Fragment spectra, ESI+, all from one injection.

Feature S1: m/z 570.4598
57.0704 [21] = C4H9+, 71.0859 [24] = C5H11+, 73.0651 [5] = C4H9O+, 85.1013 [15] = C6H13+, 87.0444 [6] = C4H7O2+, 89.0599 [100] = C4H9O2+, 97.1015 [4] = C7H13+, 133.0860 [52] = C6H13O3+, 142.9387 [9], 177.1124 [16] = C8H17O4+, 371.2274 [9] = C16H35O9+ loss of C13H29N
Interpretation: [M+NH4]+ of C29H60O9; a weak lead is CCCCCCCCCCCCCOCCOCCOCCOCCOCCOCCOCCOCCO or something close to it. Estimated probability 0.52. Retention 5.6 min.
Chance of each structure for C29H60O9 [M+NH4]+: CCCCCCCCCCCCCOCCOCCOCCOCCOCCOCCOCCOCCO: 41%; CC(C)CCCCCCCCCCOCCOCCOCCOCCOCCOCCOCCOCCO: 10%; not listed: 49%

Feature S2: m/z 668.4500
95.0856 [26] = C7H11+, 107.0855 [17] = C8H11+, 109.1013 [27] = C8H13+, 121.1009 [17] = C9H13+, 123.1168 [16] = C9H15+, 133.1014 [33] = C10H13+, 135.1166 [17] = C10H15+, 147.1167 [18] = C11H15+, 149.0963 [28] = C10H13O+, 155.0855 [16] = C12H11+, 171.1171 [17] = C13H15+, 173.1326 [47] = C13H17+, 187.1117 [15] = C13H15O+, 189.1276 [27] = C13H17O+, 211.1487 [45] = C16H19+, 245.1537 [26] = C16H21O2+, 253.1948 [75] = C19H25+, 255.2112 [27] = C19H27+, 269.1904 [29] = C19H25O+, 271.2055 [52] = C19H27O+, 287.1998 [20] = C19H27O2+, 297.1847 [16] = C20H25O2+, 299.2003 [64] = C20H27O2+, 300.2043 [17], 301.2151 [46] = C20H29O2+, 315.1964 [33] = C20H27O3+, 316.1992 [22], 317.2108 [100] = C20H29O3+, 318.2154 [20], 333.2060 [19] = C20H29O4+, 335.2187 [22], 337.1775 [20], 351.2134 [21], 353.1717 [24], 355.1875 [15], 371.1827 [23]
Interpretation: Tentative composition C40H62NO7+. Estimated probability 0.70. Retention 5.6 min.

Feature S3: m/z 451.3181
57.0704 [4] = C4H9+, 67.0547 [2] = C5H7+, 69.0702 [6] = C5H9+, 71.0859 [3] = C5H11+, 81.0701 [7] = C6H9+, 83.0494 [4] = C5H7O+, 83.0857 [3] = C6H11+, 89.0601 [3], 93.0698 [3] = C7H9+, 95.0856 [7] = C7H11+, 97.0649 [7] = C6H9O+, 107.0856 [4] = C8H11+, 109.1013 [11] = C8H13+, 119.0854 [2] = C9H11+, 121.1013 [3] = C9H13+, 123.1169 [6] = C9H15+, 125.0598 [16] = C7H9O2+, 133.1016 [2] = C10H13+, 135.1170 [4] = C10H15+, 143.0704 [13] = C7H11O3+, 145.1017 [2] = C11H13+, 147.1172 [3] = C11H15+, 149.0959 [2] = C10H13O+, 149.1328 [3] = C11H17+, 151.0755 [3] = C9H11O2+, 153.1274 [3] = C10H17O+, 157.0860 [2] = C8H13O3+, 159.1172 [2] = C12H15+, 161.1325 [2] = C12H17+, 163.1483 [2] = C12H19+, 171.0808 [4] = C12H11O+, 189.1640 [2] = C14H21+, 259.2411 [2] = C19H31+ loss of C11H12O3, 305.2471 [2] = C20H33O2+ loss of C10H10O, 415.3216 [2], 451.3195 [100] = C30H43O3+ (precursor)
Interpretation: Composition C30H43O3+; not identified further. A better scan would help confirm this. Estimated probability 0.92. Retention 5.6 min.

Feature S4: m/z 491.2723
69.0703 [11] = C5H9+, 81.0701 [16] = C6H9+, 83.0856 [5] = C6H11+, 93.0700 [9] = C7H9+, 95.0856 [17] = C7H11+, 97.1012 [11] = C7H13+, 105.0700 [5] = C8H9+, 107.0856 [11] = C8H11+, 109.1013 [19] = C8H13+, 111.1169 [6] = C8H15+, 117.0547 [19] = C5H9O3+, 119.0857 [7] = C9H11+, 121.1012 [13] = C9H13+, 123.1168 [12] = C9H15+, 133.1013 [8] = C10H13+, 135.1170 [8] = C10H15+, 139.1117 [11] = C9H15O+, 145.1013 [5] = C11H13+, 147.1168 [8] = C11H15+, 149.0965 [5] = C10H13O+, 149.1324 [6] = C11H17+, 157.1225 [7] = C9H17O2+, 159.1172 [5] = C12H15+, 161.1325 [5] = C12H17+, 165.0910 [12] = C10H13O2+, 173.1327 [5] = C13H17+, 176.9924 [22] = C3H7NaO5P+, 195.0031 [8] = C3H9NaO6P+, 251.0291 [16] = C6H13NaO7P+, 257.2271 [5] = C19H29+, 317.2473 [7], 351.3046 [6] = C19H44O3P+ loss of C3HNaO5, 411.3251 [9], 429.3368 [23], 451.3185 [100], 491.2713 [24] = C22H45NaO8P+ (precursor)
Interpretation: Tentative composition C22H45NaO8P+. Another ion of the same compound would help confirm this. Estimated probability 0.51. Retention 5.6 min.

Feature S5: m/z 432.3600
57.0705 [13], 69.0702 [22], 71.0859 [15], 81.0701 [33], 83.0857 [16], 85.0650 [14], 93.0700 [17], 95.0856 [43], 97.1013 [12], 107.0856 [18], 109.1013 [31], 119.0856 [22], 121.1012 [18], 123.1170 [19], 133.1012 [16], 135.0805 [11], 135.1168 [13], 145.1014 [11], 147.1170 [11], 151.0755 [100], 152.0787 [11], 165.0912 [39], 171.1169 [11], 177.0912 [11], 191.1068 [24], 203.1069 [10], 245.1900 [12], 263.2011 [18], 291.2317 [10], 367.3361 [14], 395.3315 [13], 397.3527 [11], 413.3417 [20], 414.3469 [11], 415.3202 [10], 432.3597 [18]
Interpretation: Low-mass fragments fit 171.1169 C13H15+, 147.1170 C11H15+, 145.1014 C11H13+, 135.1168 C10H15+, 133.1012 C10H13+, 123.1170 C9H15+, 121.1012 C9H13+, 119.0856 C9H11+, 109.1013 C8H13+, 107.0856 C8H11+, 97.1013 C7H13+, 95.0856 C7H11+, 93.0700 C7H9+, 83.0857 C6H11+, 81.0701 C6H9+, 71.0859 C5H11+, 69.0702 C5H9+, 57.0705 C4H9+. Formula candidates: C24H51NO3P+, score 0.29; C26H46N3O2+, score 0.13. Retention 5.6 min.

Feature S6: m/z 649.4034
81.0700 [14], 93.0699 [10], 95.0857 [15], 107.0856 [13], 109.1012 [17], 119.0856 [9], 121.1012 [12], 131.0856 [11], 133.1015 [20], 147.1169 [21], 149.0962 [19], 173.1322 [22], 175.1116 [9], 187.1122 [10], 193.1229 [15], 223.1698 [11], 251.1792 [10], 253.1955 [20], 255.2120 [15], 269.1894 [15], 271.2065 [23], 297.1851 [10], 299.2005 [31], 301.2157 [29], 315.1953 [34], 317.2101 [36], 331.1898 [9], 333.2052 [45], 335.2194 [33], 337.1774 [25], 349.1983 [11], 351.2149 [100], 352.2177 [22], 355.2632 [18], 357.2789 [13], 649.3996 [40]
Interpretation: Low-mass fragments fit 173.1322 C13H17+, 147.1169 C11H15+, 133.1015 C10H13+, 131.0856 C10H11+, 121.1012 C9H13+, 119.0856 C9H11+, 109.1012 C8H13+, 107.0856 C8H11+, 95.0857 C7H11+, 93.0699 C7H9+, 81.0700 C6H9+. Retention 5.6 min.

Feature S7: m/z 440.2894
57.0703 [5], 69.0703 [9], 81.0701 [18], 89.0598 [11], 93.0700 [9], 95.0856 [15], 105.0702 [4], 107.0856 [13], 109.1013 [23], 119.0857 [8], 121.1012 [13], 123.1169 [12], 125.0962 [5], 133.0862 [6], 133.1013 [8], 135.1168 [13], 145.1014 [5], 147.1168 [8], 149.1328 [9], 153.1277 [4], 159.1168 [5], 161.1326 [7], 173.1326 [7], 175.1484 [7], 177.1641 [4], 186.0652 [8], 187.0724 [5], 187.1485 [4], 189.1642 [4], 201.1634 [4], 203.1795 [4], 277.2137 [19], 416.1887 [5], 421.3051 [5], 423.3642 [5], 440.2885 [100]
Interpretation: Low-mass fragments fit 173.1326 C13H17+, 161.1326 C12H17+, 159.1168 C12H15+, 149.1328 C11H17+, 147.1168 C11H15+, 145.1014 C11H13+, 135.1168 C10H15+, 133.1013 C10H13+, 123.1169 C9H15+, 121.1012 C9H13+, 119.0857 C9H11+, 109.1013 C8H13+, 107.0856 C8H11+, 105.0702 C8H9+, 95.0856 C7H11+, 93.0700 C7H9+, 89.0598 C4H9O2+, 81.0701 C6H9+, 69.0703 C5H9+, 57.0703 C4H9+. Retention 5.6 min.

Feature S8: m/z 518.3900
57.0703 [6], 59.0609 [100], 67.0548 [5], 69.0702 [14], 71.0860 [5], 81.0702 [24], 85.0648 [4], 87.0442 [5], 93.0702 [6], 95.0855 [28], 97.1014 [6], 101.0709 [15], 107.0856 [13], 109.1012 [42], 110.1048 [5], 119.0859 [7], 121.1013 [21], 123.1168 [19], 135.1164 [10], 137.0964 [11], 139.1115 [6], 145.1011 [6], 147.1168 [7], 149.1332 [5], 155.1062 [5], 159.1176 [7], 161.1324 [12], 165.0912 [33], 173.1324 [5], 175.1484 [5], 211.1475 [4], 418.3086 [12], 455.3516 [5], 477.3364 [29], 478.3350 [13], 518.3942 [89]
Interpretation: Low-mass fragments fit 161.1324 C12H17+, 159.1176 C12H15+, 147.1168 C11H15+, 145.1011 C11H13+, 135.1164 C10H15+, 123.1168 C9H15+, 121.1013 C9H13+, 119.0859 C9H11+, 109.1012 C8H13+, 107.0856 C8H11+, 101.0709 C4H9N2O+, 97.1014 C7H13+, 95.0855 C7H11+, 93.0702 C7H9+, 81.0702 C6H9+, 69.0702 C5H9+, 67.0548 C5H7+, 59.0609 C2H7N2+, 57.0703 C4H9+. Retention 5.6 min.

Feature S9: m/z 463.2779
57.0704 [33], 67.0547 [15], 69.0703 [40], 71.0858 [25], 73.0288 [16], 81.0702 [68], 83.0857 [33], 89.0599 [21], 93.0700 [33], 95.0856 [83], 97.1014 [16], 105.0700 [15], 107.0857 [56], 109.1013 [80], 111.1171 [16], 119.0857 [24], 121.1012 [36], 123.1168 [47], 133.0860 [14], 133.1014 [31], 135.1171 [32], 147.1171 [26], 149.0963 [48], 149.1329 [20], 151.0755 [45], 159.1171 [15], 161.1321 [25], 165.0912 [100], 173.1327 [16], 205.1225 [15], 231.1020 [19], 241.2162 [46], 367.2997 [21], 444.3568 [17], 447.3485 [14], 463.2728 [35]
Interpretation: Low-mass fragments fit 173.1327 C13H17+, 161.1321 C12H17+, 159.1171 C12H15+, 149.1329 C11H17+, 147.1171 C11H15+, 135.1171 C10H15+, 133.1014 C10H13+, 123.1168 C9H15+, 121.1012 C9H13+, 119.0857 C9H11+, 111.1171 C8H15+, 109.1013 C8H13+, 107.0857 C8H11+, 105.0700 C8H9+, 97.1014 C7H13+, 95.0856 C7H11+, 93.0700 C7H9+, 89.0599 C4H9O2+, 83.0857 C6H11+, 81.0702 C6H9+, 73.0288 C3H5O2+, 71.0858 C5H11+, 69.0703 C5H9+, 67.0547 C5H7+, 57.0704 C4H9+. Retention 5.6 min.

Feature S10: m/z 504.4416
59.0609 [11], 67.0546 [17] = C5H7+, 69.0703 [52] = C5H9+, 79.0545 [13] = C6H7+, 81.0701 [96] = C6H9+, 83.0858 [17] = C6H11+, 93.0700 [54] = C7H9+, 95.0856 [83] = C7H11+, 97.1013 [11] = C7H13+, 105.0699 [29] = C8H9+, 107.0856 [60] = C8H11+, 109.1013 [100] = C8H13+, 119.0857 [39] = C9H11+, 121.1013 [57] = C9H13+, 123.1169 [49] = C9H15+, 133.1012 [39] = C10H13+, 135.1169 [58] = C10H15+, 137.1329 [15] = C10H17+, 139.1119 [12] = C9H15O+, 145.1012 [23] = C11H13+, 147.1169 [47] = C11H15+, 149.1328 [33] = C11H17+, 151.1119 [16] = C10H15O+, 153.1275 [15] = C10H17O+, 159.1170 [28] = C12H15+, 161.1327 [27] = C12H17+, 163.1484 [13] = C12H19+, 173.1324 [21] = C13H17+, 175.1481 [19] = C13H19+, 177.1637 [11] = C13H21+, 187.1480 [16] = C14H19+, 189.1638 [20] = C14H21+, 201.1639 [18] = C15H21+, 203.1793 [17] = C15H23+, 215.1798 [13] = C16H23+, 255.2113 [13] = C19H27+
Interpretation: C32H58NO3+; most likely C32H54O3 as [M+NH4]+. No structure assigned. Estimated probability 0.80. Retention 5.6 min.

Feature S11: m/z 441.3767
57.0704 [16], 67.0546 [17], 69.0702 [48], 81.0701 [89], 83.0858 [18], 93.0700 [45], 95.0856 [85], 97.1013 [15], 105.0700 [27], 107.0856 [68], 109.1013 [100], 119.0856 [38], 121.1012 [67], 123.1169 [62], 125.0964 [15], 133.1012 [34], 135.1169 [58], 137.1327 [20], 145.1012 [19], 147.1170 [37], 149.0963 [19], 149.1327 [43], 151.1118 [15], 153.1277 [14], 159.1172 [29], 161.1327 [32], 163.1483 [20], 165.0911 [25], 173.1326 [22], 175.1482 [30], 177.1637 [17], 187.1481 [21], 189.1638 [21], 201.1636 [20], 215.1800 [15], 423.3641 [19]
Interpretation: Low-mass fragments fit 173.1326 C13H17+, 163.1483 C12H19+, 161.1327 C12H17+, 159.1172 C12H15+, 149.1327 C11H17+, 147.1170 C11H15+, 145.1012 C11H13+, 137.1327 C10H17+, 135.1169 C10H15+, 133.1012 C10H13+, 125.0964 C8H13O+, 123.1169 C9H15+, 121.1012 C9H13+, 119.0856 C9H11+, 109.1013 C8H13+, 107.0856 C8H11+, 105.0700 C8H9+, 97.1013 C7H13+, 95.0856 C7H11+, 93.0700 C7H9+, 83.0858 C6H11+, 81.0701 C6H9+, 69.0702 C5H9+, 67.0546 C5H7+, 57.0704 C4H9+. Formula candidates: C27H53O2S+, score 0.43. Retention 5.6 min.

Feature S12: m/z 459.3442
57.0704 [5] = C4H9+, 69.0702 [11] = C5H9+, 71.0859 [5] = C5H11+, 81.0701 [13] = C6H9+, 83.0857 [7] = C6H11+, 95.0856 [13] = C7H11+, 97.1013 [7] = C7H13+, 107.0856 [6] = C8H11+, 109.1013 [11] = C8H13+, 121.1012 [6] = C9H13+, 123.1168 [6] = C9H15+, 133.1012 [5] = C10H13+, 135.1169 [6] = C10H15+, 141.1274 [4] = C9H17O+, 149.0963 [13] = C10H13O+, 149.1327 [5] = C11H17+, 163.1119 [7] = C11H15O+, 165.0912 [100] = C10H13O2+, 166.0945 [10], 173.1326 [11] = C13H17+, 175.1118 [5] = C12H15O+, 177.0911 [10] = C11H13O2+, 191.1066 [9] = C12H15O2+, 199.1119 [6] = C14H15O+, 203.1066 [6] = C13H15O2+, 205.1224 [14] = C13H17O2+, 441.3361 [9] = C29H45O3+ loss of H2O, 459.3488 [4] = C29H47O4+ (precursor)
Interpretation: C29H47O4+; most likely C29H46O4 as [M+H]+. No structure assigned. Likely class: Prenol lipids. Estimated probability 0.72. Retention 5.6 min.
Chance of each structure for C29H46O4 [M+H]+: CC(=CCCC(C)CCCC(C)CCCC1(C)CCc2c(C)c(O)c(C)c(C)c2O1)C(=O)O (in silico): 14%; Cc1c(C)c2c(c(C=O)c1O)CCC(C)(C(=O)CCC(C)CCCC(C)CCCC(C)C)O2: 10%; not listed: 76%

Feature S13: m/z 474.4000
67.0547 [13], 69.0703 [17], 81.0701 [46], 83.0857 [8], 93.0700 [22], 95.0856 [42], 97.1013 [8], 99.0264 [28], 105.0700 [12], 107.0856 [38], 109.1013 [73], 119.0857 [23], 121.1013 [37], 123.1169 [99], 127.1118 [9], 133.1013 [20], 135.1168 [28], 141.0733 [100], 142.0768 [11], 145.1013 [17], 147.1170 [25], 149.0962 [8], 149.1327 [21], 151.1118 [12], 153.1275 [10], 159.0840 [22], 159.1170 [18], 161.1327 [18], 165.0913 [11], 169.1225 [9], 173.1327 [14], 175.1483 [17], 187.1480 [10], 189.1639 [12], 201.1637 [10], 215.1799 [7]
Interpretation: Low-mass fragments fit 173.1327 C13H17+, 161.1327 C12H17+, 159.1170 C12H15+, 149.1327 C11H17+, 147.1170 C11H15+, 145.1013 C11H13+, 135.1168 C10H15+, 133.1013 C10H13+, 123.1169 C9H15+, 121.1013 C9H13+, 119.0857 C9H11+, 109.1013 C8H13+, 107.0856 C8H11+, 105.0700 C8H9+, 97.1013 C7H13+, 95.0856 C7H11+, 93.0700 C7H9+, 83.0857 C6H11+, 81.0701 C6H9+, 69.0703 C5H9+, 67.0547 C5H7+. Retention 5.6 min.

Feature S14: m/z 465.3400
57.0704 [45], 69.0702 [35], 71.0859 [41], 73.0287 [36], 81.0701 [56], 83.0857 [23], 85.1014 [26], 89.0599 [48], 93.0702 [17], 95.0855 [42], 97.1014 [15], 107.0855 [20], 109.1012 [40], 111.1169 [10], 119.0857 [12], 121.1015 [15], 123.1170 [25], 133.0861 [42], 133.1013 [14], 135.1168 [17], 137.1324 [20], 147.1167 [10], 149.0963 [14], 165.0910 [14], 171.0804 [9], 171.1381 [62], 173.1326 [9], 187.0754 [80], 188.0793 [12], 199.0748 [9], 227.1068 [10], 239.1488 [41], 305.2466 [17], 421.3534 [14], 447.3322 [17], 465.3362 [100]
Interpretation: Formula candidates: C24H49O8+, score 0.58. Top candidate: [M+H]+ of C24H48O8. Under C24H49O8+: peaks explained: 447.3322 C24H47O7+, 421.3534 C23H49O6+, 239.1488 C10H23O6+, 187.0754 C12H11O2+, 173.1326 C13H17+, 171.1381 C10H19O2+, 171.0804 C12H11O+, 165.0910 C10H13O2+, 149.0963 C10H13O+, 147.1167 C11H15+, 137.1324 C10H17+, 135.1168 C10H15+, 133.1013 C10H13+, 133.0861 C6H13O3+, 123.1170 C9H15+, 121.1015 C9H13+, 119.0857 C9H11+, 111.1169 C8H15+, 109.1012 C8H13+, 107.0855 C8H11+, 97.1014 C7H13+, 95.0855 C7H11+, 93.0702 C7H9+, 89.0599 C4H9O2+, 85.1014 C6H13+, 83.0857 C6H11+, 81.0701 C6H9+, 73.0287 C3H5O2+, 71.0859 C5H11+, 69.0702 C5H9+, 57.0704 C4H9+. Retention 5.6 min.

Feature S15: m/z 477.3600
55.0548 [8] = C4H7+, 57.0704 [10] = C4H9+, 67.0545 [8] = C5H7+, 69.0703 [31] = C5H9+, 81.0701 [52] = C6H9+, 83.0857 [15] = C6H11+, 89.0598 [10], 93.0699 [18] = C7H9+, 95.0856 [41] = C7H11+, 97.1013 [14] = C7H13+, 105.0699 [8] = C8H9+, 107.0856 [23] = C8H11+, 109.1013 [51] = C8H13+, 111.1169 [9] = C8H15+, 119.0855 [12] = C9H11+, 121.1012 [21] = C9H13+, 123.1169 [47] = C9H15+, 124.1204 [13], 133.1012 [12] = C10H13+, 135.1168 [26] = C10H15+, 137.1325 [10] = C10H17+, 145.1013 [8] = C11H13+, 147.1168 [12] = C11H15+, 149.0963 [14] = C10H13O+, 149.1326 [17] = C11H17+, 153.1275 [12] = C10H17O+, 159.1171 [9] = C12H15+, 161.1325 [9] = C12H17+, 164.0835 [10] = C10H12O2+•, 165.0912 [100] = C10H13O2+, 166.0946 [8], 175.1487 [8] = C13H19+, 177.0908 [9] = C11H13O2+, 205.1225 [15] = C13H17O2+, 441.3344 [9] = C29H45O3+ loss of 2 H2O, 460.3537 [12] = C29H48O4+•
Interpretation: C29H49O5+; most likely C29H48O5 as [M+H]+. No structure assigned. Estimated probability 0.85. Retention 5.6 min.
Chance of each structure for C29H48O5 [M+H]+: CC1=C(C)C(=O)C(CCC(C)(O)CCCC(C)CCCC(C)CCCC(C)C(=O)O)=C(C)C1=O: 20%; not listed: 80%

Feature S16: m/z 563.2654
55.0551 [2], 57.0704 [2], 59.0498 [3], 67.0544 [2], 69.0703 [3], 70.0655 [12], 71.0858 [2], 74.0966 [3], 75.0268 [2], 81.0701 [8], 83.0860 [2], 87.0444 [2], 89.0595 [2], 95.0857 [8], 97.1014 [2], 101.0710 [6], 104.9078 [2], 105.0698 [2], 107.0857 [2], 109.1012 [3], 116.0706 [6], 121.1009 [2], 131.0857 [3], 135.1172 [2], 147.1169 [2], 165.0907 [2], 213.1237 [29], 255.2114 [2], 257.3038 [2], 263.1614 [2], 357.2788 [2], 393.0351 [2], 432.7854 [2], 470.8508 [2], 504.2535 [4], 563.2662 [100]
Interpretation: Low-mass fragments fit 147.1169 C11H15+, 135.1172 C10H15+, 131.0857 C10H11+, 121.1009 C9H13+, 116.0706 C5H10NO2+, 109.1012 C8H13+, 107.0857 C8H11+, 105.0698 C8H9+, 101.0710 C4H9N2O+, 97.1014 C7H13+, 95.0857 C7H11+, 89.0595 C4H9O2+, 87.0444 C4H7O2+, 83.0860 C6H11+, 81.0701 C6H9+, 74.0966 C4H12N+, 71.0858 C5H11+, 70.0655 C4H8N+, 69.0703 C5H9+, 67.0544 C5H7+, 59.0498 C3H7O+, 57.0704 C4H9+, 55.0551 C4H7+. Retention 5.6 min.

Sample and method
Organism or sample type: Rattus norvegicus
MS platform: Q Exactive
This injection: material: feces
Project: ONR RatStudy
